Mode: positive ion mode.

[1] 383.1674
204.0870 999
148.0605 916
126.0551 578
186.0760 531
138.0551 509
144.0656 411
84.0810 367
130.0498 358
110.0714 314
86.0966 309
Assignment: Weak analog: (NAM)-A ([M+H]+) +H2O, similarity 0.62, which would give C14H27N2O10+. Candidate ion formulas, none certain: C15H23N6O6+ (score 0.44, explains 100%). By mass alone: 148.0605 C5H10NO4+, 144.0656 C6H10NO3+, 138.0551 C7H8NO2+, 130.0498 C5H8NO3+, 126.0551 C6H8NO2+, 110.0714 C5H8N3+, 86.0966 C5H12N+, 84.0810 C5H10N+. Possible markers: 110.0714 (histidine immonium), 86.0966 (leucine or isoleucine immonium), 84.0810 (lysine or pipecolate immonium). Retention time: 0.3 min.

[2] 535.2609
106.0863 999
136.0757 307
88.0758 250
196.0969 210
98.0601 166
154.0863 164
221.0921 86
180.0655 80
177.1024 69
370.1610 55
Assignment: Candidate ion formulas, none certain: C22H39N4O11+ (score 0.35, explains 100%). By mass alone: 154.0863 C8H12NO2+, 136.0757 C8H10NO+, 106.0863 C4H12NO2+, 98.0601 C5H8NO+, 88.0758 C4H10NO+. Possible markers: 136.0757 (tyrosine immonium). Retention time: 0.4 min.

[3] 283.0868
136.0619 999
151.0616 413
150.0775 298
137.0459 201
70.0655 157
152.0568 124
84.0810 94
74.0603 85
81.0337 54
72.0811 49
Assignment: By mass alone: 151.0616 C6H7N4O+, 137.0459 C5H5N4O+, 84.0810 C5H10N+, 81.0337 C5H5O+, 74.0603 C3H8NO+, 70.0655 C4H8N+. Possible markers: 70.0655 (proline immonium). Retention time: 0.4 min.
